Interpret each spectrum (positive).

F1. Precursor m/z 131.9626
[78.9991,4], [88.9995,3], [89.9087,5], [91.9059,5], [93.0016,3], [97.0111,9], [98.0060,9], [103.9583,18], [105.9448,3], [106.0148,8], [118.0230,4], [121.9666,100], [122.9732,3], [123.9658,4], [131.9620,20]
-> Likely inorganic or metal-containing ion. (p = 0.80). RT 11.4 min.

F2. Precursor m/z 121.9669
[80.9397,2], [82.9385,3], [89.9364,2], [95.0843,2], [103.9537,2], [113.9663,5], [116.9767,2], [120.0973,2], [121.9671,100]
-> Likely inorganic or metal-containing ion. (p = 0.65). RT 11.3 min.

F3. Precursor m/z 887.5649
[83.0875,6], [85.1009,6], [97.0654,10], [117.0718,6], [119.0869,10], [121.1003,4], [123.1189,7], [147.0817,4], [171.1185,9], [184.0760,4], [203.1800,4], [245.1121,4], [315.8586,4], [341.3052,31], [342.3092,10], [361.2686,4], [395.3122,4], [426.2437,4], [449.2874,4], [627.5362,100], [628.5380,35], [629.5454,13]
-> Likely the lipid PI 38:4 (C47H83O13P, [M+H]+). This scan alone may not settle the call. (p = 0.70). RT 11.1 min.
Assigned peaks: m/z 85.1009 C6H13+; m/z 97.0654 C6H9O+; m/z 203.1800 C15H23+; m/z 341.3052 C21H41O3+; m/z 627.5362 C41H71O4+

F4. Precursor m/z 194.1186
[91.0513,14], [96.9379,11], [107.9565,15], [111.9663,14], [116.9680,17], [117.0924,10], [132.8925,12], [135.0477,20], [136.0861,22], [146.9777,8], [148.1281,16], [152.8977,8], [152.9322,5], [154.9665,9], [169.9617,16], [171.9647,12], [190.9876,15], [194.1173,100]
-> Best ion formula, uncertain: C11H16NO2+. This scan alone may not settle the call. Some main peaks are unassigned, so the spectrum may be mixed. RT 11.2 min.

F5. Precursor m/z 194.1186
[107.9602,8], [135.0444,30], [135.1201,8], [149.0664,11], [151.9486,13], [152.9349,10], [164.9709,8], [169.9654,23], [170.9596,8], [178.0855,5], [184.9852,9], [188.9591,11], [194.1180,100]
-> Best ion formula, uncertain: C11H16NO2+. This scan alone may not settle the call. RT 11.3 min.

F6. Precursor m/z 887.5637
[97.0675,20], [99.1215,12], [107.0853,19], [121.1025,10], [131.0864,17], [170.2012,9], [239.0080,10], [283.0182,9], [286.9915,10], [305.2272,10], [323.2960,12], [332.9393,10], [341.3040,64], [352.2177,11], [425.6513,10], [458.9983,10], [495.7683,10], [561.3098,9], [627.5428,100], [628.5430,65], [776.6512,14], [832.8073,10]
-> Best ion formula, uncertain: C47H84O13P+. Class: Glycerophospholipids. (p = 0.75). RT 11.0 min.
Assigned peaks: m/z 107.0853 C8H11+; m/z 131.0864 C10H11+; m/z 305.2272 C23H29+; m/z 323.2960 C21H39O2+; m/z 341.3040 C21H41O3+; m/z 628.5430 C41H72O4+•

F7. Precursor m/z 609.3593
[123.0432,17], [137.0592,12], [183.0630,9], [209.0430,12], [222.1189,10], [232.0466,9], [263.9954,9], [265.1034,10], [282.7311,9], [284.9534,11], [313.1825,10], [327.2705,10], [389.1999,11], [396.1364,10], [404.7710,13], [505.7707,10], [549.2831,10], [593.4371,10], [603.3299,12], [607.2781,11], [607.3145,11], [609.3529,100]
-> Likely siloxane background ion. This scan alone may not settle the call. (p = 0.93). RT 11.4 min.

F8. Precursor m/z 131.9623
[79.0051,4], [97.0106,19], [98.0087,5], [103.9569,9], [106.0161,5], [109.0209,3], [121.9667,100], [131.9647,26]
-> Likely inorganic or metal-containing ion. (p = 0.80). RT 11.3 min.

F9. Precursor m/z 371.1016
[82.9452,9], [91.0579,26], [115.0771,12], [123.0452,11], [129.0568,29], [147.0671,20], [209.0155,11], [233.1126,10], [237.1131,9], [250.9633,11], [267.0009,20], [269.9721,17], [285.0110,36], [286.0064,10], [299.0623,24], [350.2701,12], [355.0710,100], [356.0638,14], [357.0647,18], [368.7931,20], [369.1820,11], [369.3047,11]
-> Likely siloxane background ion. This scan alone may not settle the call. (p = 0.93). RT 10.9 min.

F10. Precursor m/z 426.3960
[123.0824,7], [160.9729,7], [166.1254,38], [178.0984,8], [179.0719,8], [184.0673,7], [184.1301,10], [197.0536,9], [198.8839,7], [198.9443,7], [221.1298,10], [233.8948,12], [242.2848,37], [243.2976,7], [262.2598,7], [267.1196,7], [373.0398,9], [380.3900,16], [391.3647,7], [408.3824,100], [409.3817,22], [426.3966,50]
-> Best ion formula, uncertain: C26H52NO3+. This scan alone may not settle the call. (p = 0.87). RT 11.2 min.
Assigned peaks: m/z 242.2848 C16H36N+; m/z 380.3900 C25H50NO+ (loss of CH2O2); m/z 408.3824 C26H50NO2+ (loss of H2O); m/z 426.3966 precursor

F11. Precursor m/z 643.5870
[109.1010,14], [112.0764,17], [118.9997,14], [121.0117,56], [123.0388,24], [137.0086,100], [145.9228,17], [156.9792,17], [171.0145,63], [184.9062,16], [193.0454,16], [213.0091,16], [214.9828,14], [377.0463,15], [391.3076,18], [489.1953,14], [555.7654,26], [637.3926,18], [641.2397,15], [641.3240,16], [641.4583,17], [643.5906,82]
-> No confident formula. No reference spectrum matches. RT 11.2 min.

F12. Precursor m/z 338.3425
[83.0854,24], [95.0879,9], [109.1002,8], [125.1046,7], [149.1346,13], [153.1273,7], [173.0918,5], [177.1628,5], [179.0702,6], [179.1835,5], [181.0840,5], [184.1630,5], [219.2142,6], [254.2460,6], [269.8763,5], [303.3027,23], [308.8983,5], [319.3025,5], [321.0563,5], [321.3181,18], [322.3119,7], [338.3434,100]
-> Composition C22H44NO+; not identified further. RT 11.4 min.

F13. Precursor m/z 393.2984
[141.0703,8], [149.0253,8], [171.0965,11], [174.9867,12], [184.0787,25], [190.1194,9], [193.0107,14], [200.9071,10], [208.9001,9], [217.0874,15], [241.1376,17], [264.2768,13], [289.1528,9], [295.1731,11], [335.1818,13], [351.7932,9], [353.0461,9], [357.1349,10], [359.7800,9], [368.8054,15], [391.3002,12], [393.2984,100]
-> Best ion formula, uncertain: C22H42NaO4+. Another ion of the same compound would help confirm this. RT 11.2 min.

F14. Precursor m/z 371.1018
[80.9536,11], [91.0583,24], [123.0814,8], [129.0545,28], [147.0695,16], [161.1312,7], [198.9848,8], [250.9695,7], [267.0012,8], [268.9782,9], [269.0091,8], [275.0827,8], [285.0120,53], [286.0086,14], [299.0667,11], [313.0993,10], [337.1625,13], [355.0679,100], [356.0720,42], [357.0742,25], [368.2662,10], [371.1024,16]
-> Likely siloxane background ion. This scan alone may not settle the call. (p = 0.93). RT 11.0 min.

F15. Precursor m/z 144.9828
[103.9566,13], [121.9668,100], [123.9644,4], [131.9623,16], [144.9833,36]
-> Best ion formula, uncertain: C5H2N2NaS+. This scan alone may not settle the call. Some main peaks are unassigned, so the spectrum may be mixed. RT 11.4 min.

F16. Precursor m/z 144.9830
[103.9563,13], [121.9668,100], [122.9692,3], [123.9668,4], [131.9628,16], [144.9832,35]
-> Best ion formula, uncertain: C5H2N2NaS+. This scan alone may not settle the call. Some main peaks are unassigned, so the spectrum may be mixed. RT 11.4 min.

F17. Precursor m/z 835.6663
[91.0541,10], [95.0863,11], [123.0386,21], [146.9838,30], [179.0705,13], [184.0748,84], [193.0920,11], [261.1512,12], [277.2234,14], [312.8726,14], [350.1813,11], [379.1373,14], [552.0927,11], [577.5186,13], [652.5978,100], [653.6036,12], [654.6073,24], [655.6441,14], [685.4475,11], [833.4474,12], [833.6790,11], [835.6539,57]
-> Tentatively the lipid SM 42:2;O2 (C47H93N2O6P, [M+Na]+). (p = 0.58). RT 11.3 min.
Assigned peaks: m/z 91.0541 C7H7+; m/z 95.0863 C7H11+; m/z 146.9838 C4H4O4P+; m/z 184.0748 C12H10NO+; m/z 655.6441 C42H84N2NaO+

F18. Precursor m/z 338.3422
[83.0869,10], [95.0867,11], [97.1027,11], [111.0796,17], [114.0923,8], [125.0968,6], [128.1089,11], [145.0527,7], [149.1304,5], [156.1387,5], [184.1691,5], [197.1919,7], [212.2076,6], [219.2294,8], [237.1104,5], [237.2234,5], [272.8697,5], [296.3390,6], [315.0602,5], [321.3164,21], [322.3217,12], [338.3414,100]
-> Likely the lipid FA 22:1 amide (C22H43NO, [M+H]+). RT 10.9 min.

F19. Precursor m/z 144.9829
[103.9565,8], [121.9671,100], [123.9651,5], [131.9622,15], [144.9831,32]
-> Likely inorganic or metal-containing ion. (p = 0.80). RT 11.5 min.

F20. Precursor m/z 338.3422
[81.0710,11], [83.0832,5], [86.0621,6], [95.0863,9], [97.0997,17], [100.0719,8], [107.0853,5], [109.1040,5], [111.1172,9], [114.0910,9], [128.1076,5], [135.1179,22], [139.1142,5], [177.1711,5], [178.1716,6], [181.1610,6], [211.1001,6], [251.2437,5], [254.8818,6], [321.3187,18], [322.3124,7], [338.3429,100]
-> Composition C22H44NO+; not identified further. RT 11.4 min.

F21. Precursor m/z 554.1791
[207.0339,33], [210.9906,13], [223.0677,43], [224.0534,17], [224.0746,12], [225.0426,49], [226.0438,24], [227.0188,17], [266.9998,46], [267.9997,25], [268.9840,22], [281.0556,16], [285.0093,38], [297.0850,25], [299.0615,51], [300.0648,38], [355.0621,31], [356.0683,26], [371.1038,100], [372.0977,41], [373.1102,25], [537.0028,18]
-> Likely siloxane background ion. This scan alone may not settle the call. (p = 0.93). RT 10.9 min.

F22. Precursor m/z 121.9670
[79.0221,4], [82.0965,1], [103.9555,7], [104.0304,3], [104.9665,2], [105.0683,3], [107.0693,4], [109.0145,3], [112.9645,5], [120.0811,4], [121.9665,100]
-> Likely inorganic or metal-containing ion. This scan alone may not settle the call. (p = 0.78). RT 11.3 min.

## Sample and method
Acquired on: maXis 4G
Run type: blank
Title: Nobel twin study blood plasma
Keywords: blood, serum, twins, NAFLD, Cirrhosis
Accession: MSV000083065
